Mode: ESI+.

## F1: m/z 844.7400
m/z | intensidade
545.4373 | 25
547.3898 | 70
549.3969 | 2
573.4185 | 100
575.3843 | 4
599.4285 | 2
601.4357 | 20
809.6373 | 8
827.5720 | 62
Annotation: Composition C53H98NO6+; not identified further. This scan alone may not settle the call. Some main peaks are unassigned, so the spectrum may be mixed. Retention time: 26.6 min.

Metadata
Organism: Homo sapiens
Mass spectrometer: LTQ Velos ETD
Preparation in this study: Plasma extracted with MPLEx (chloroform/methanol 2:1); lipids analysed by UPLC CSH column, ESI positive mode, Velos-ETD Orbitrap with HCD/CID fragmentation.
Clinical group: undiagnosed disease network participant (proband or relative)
Material: blood plasma
Method: LC-MS/MS lipidomics, positive mode
Project: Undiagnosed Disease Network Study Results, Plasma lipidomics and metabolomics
